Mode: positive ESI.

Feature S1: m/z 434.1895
84.0809 4 C5H10N+
112.0396 6 C5H6NO2+
112.1115 7 C7H14N+
127.0860 17 C6H11N2O+
129.1384 5 C7H17N2+
151.0864 5 C8H11N2O+
159.0584 7 C6H11N2OS+
169.0965 57 C8H13N2O2+
170.0999 8
183.1136 4
201.0691 42
202.0720 4
215.0868 7
218.0936 5
231.1341 3 C10H19N2O4+
235.0557 7 C8H15N2O2S2+
240.1720 9
252.0825 5 C8H18N3O2S2+
257.1989 11
266.0991 3 C9H20N3O2S2+
267.1802 5 C13H23N4O2+
272.1424 7 C12H22N3O2S+
274.1611 3
289.1679 7 C12H25N4O2S+
304.1138 6 C12H22N3O2S2+
306.1282 13
323.1559 22 C12H27N4O2S2+
350.2149 3
374.1683 7
375.1564 5
392.1773 17 C15H30N5O3S2+
393.1801 4
406.1902 4
416.1785 12 C17H30N5O3S2+
417.1653 4
434.1881 100 C17H32N5O4S2+ (precursor)
Call: Likely formula C17H31N5O4S2 ([M+H]+, ion C17H32N5O4S2+). This scan alone may not settle the call. (p = 0.81). RT = 25 s

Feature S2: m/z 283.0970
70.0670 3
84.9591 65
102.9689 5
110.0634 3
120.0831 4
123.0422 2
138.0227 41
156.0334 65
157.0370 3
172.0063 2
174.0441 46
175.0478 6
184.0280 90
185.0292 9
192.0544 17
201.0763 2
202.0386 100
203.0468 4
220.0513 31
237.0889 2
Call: Reads as calcium adduct ion (CaC11H19N2O4+). (p = 0.78). RT = 35 s

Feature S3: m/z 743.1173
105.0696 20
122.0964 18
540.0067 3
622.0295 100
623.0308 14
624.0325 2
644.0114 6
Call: Low-mass fragments fit 122.0964 C8H12N+, 105.0696 C8H9+. No confident formula. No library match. RT = 48 s

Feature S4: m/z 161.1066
91.0548 4
103.0531 6 C8H7+
115.0547 14 C9H7+
116.0560 3
117.0668 16
118.0648 5 C8H8N+
127.0547 4
128.0535 3
129.0560 3
132.0811 4 C9H10N+
142.0626 5
143.0720 43 C10H9N+•
144.0801 100 C10H10N+
145.0618 2
145.0849 12
155.0596 6
Call: Likely Tryptamine, NCCc1c[nH]c2ccccc12 (C10H12N2, [M+H]+). (p = 0.83). RT = 92 s.
Chance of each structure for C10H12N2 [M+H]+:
  Tryptamine, NCCc1c[nH]c2ccccc12 (0.83)
  not listed (0.17)

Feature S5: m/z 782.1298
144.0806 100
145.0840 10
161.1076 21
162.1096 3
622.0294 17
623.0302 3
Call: Low-mass fragments fit 161.1076 C10H13N2+, 144.0806 C10H10N+. No confident formula. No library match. RT = 93 s

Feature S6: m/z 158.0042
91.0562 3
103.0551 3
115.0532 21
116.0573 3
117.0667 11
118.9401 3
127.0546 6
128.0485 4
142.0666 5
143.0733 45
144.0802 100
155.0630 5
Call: No confident formula. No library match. RT = 93 s

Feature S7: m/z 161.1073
91.0544 6 C7H7+
103.0546 5 C8H7+
115.0538 15 C9H7+
116.0588 4
117.0685 20
118.0677 3
127.0545 5
128.0508 4
142.0653 4
143.0725 43 C10H9N+•
144.0801 100 C10H10N+
145.0842 13
155.0615 6
Call: Likely Tryptamine, NCCc1c[nH]c2ccccc12 (C10H12N2, [M+H]+). (p = 0.83). RT = 94 s.
Chance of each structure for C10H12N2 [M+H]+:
  Tryptamine, NCCc1c[nH]c2ccccc12 (0.83)
  not listed (0.17)

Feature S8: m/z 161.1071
91.0541 6 C7H7+
103.0536 6 C8H7+
115.0541 21 C9H7+
116.0583 4
117.0686 26
118.0672 3
127.0544 6
128.0508 5
142.0645 4
143.0729 48 C10H9N+•
144.0806 100 C10H10N+
145.0837 10
155.0605 6
Call: Likely Tryptamine, NCCc1c[nH]c2ccccc12 (C10H12N2, [M+H]+). (p = 0.83). RT = 99 s.
Chance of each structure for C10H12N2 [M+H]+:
  Tryptamine, NCCc1c[nH]c2ccccc12 (0.83)
  not listed (0.17)

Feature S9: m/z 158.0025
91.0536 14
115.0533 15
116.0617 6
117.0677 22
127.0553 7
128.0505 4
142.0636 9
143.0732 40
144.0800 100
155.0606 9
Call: No confident formula. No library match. RT = 104 s

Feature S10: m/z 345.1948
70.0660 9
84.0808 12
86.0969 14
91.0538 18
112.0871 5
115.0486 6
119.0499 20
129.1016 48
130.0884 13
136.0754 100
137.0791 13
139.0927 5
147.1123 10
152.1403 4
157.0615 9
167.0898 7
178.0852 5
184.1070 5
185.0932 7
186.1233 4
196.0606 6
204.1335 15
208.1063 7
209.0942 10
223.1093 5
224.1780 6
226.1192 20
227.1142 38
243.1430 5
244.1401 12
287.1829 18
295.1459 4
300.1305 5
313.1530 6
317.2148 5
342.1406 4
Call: Low-mass fragments fit 147.1123 C6H15N2O2+, 136.0754 C8H10NO+, 112.0871 C5H10N3+, 91.0538 C7H7+, 86.0969 C5H12N+, 84.0808 C5H10N+. No confident formula. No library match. RT = 161 s

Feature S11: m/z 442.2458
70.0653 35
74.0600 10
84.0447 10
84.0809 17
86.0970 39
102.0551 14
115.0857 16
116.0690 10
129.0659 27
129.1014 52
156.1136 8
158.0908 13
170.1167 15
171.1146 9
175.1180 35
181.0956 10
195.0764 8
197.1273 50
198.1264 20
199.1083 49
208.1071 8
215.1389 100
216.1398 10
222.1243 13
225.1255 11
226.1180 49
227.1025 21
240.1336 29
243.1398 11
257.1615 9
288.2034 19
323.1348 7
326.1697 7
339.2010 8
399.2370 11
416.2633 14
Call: Low-mass fragments fit 129.0659 C5H9N2O2+, 102.0551 C4H8NO2+, 84.0809 C5H10N+, 84.0447 C4H6NO+, 74.0600 C3H8NO+, 70.0653 C4H8N+. No confident formula. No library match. RT = 164 s

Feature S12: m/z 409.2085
86.0961 33 C5H12N+
87.0558 5 C3H7N2O+
96.0807 3
98.0224 4
110.0959 4
120.0811 7 C8H10N+
123.0410 4
130.0501 3
136.0760 39 C8H10NO+
137.0798 4
138.0901 19 C6H10N4+•
139.0942 3
141.1016 28 C7H13N2O+
146.0639 4
155.1178 49 C8H15N2O+
156.1216 12
165.0557 14
166.0862 14 C9H12NO2+
173.0918 3
182.0813 25 C9H12NO3+
183.1122 64 C9H15N2O2+
184.0771 4
184.1148 8
192.0708 4
200.1394 100 C9H18N3O2+
201.1435 8
211.1098 6
220.0609 7 C11H10NO4+
228.1289 6
249.0887 4
278.1373 5 C15H20NO4+
287.1370 4
333.1470 6
375.1541 5
Call: [M+H]+ of C19H28N4O6; a weak lead is Asn-Leu-Tyr, CC(C)CC(NC(=O)C(N)CC(N)=O)C(=O)NC(Cc1ccc(O)cc1)C(=O)O or something close to it. Class: Polypeptides. (p = 0.52). RT = 166 s.
Chance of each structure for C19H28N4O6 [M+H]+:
  Asn-Leu-Tyr, CC(C)CC(NC(=O)C(N)CC(N)=O)C(=O)NC(Cc1ccc(O)cc1)C(=O)O (0.42)
  Asn-Ile-Tyr, CCC(C)C(NC(=O)C(N)CC(N)=O)C(=O)NC(Cc1ccc(O)cc1)C(=O)O (0.10)
  not listed (0.48)

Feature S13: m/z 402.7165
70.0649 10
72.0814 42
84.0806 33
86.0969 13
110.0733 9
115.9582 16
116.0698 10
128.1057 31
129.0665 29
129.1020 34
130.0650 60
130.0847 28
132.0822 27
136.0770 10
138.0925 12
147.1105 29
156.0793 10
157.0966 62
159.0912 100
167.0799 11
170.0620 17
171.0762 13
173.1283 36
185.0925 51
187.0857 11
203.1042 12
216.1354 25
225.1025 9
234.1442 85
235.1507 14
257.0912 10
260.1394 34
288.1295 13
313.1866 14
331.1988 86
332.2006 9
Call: Low-mass fragments fit 173.1283 C8H17N2O2+, 171.0762 C7H11N2O3+, 159.0912 C10H11N2+, 157.0966 C7H13N2O2+, 130.0650 C9H8N+, 129.1020 C6H13N2O+, 84.0806 C5H10N+, 70.0649 C4H8N+. No confident formula. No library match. RT = 169 s

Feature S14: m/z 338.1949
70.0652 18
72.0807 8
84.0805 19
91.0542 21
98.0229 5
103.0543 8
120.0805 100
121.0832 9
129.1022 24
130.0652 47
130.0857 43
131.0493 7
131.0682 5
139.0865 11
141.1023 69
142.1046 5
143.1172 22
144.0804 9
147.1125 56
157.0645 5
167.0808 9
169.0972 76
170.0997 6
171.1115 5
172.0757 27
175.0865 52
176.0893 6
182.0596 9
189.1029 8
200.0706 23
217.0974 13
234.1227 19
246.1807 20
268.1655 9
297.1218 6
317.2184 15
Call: Low-mass fragments fit 147.1125 C6H15N2O2+, 144.0804 C10H10N+, 141.1023 C7H13N2O+, 139.0865 C7H11N2O+, 130.0857 C6H12NO2+, 130.0652 C9H8N+, 129.1022 C6H13N2O+, 120.0805 C8H10N+, 103.0543 C8H7+, 91.0542 C7H7+, 84.0805 C5H10N+, 72.0807 C4H10N+, 70.0652 C4H8N+. No confident formula. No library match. RT = 172 s

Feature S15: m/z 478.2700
70.0652 54 C4H8N+
84.0439 17 C4H6NO+
86.0957 35 C5H12N+
101.0721 18
102.0537 17
115.0862 42 C5H11N2O+
116.0704 14 C5H10NO2+
157.0961 100 C7H13N2O2+
158.0916 30 C6H12N3O2+
175.1179 92
185.0918 45 C8H13N2O3+
196.1409 14
197.1286 59 C10H17N2O2+
198.1250 30
200.1413 27
214.1529 19
215.1387 17 C10H19N2O3+
216.1017 14 C13H14NO2+
225.1227 18 C11H17N2O3+
226.0848 16
226.1193 77 C12H18O4+•
242.1495 14 C11H20N3O3+
243.1355 27 C14H17N3O+•
244.0939 30
271.1740 23
288.2026 29
294.1472 16
313.1518 19
339.1123 16
357.1787 17
377.7126 28
385.2203 25
402.2459 65
426.7306 30
435.2410 37 C27H33NO4+•
435.7437 19
Call: Tentative composition C28H36N3O4+. This ion alone may not settle the call. (p = 0.70). RT = 178 s

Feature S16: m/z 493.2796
70.0646 2
84.0804 2
98.0963 3
112.1130 3
119.0489 7 C8H7O+
120.0563 6 C6H6N3+
120.0799 5 C8H10N+
129.1008 2
129.1386 3 C7H17N2+
146.0354 2
155.1172 26 C8H15N2O+
169.1327 2
212.1766 3
214.1911 6 C11H24N3O+
229.2016 19 C11H25N4O+
230.2050 3
251.0684 19 C14H9N3O2+•
252.0740 4
253.0829 3
265.0852 66 C17H13O3+
266.0882 15
267.0898 2
269.0833 2
322.1430 6 C20H20NO3+
348.1176 2
348.1567 3
367.1562 2
393.2198 4
419.1947 7 C25H27N2O4+
450.2386 6 C26H32N3O4+
451.2387 2
464.2532 15 C27H34N3O4+
465.2536 5
476.2534 5 C28H34N3O4+
477.2631 2
493.2789 100 C28H37N4O4+ (precursor)
Call: [M+H]+ of C28H36N4O4; a weak lead is O=C1C2c3cc(ccc3OC2c2ccc(O)cc2)C2CC(O)=NCCCN1CCCCNCCCN2 or something close to it. (p = 0.51). RT = 188 s.
Chance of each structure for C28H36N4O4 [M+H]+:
  O=C1C2c3cc(ccc3OC2c2ccc(O)cc2)C2CC(O)=NCCCN1CCCCNCCCN2 (0.35)
  O=C1CC2NCCCNCCCCN(CCCN1)C(=O)C=Cc1ccc(O)c(c1)Oc1ccc2cc1 (0.12)
  O=C1CC2NCCCNCCCCN(CCCN1)C(=O)C1c3c(cccc32)OC1c1ccc(O)cc1 (0.11)
  O=C1CC2NCCCCNCCCN(CCCN1)C(=O)C1c3cc2ccc3OC1c1ccc(O)cc1 (0.06)
  not listed (0.36)

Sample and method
Organism: Acinonyx jubatus
Instrument: maXis
Time: DAY 24
Health: healthy
Method: C18 positive ESI maXis
Material: feces
Project: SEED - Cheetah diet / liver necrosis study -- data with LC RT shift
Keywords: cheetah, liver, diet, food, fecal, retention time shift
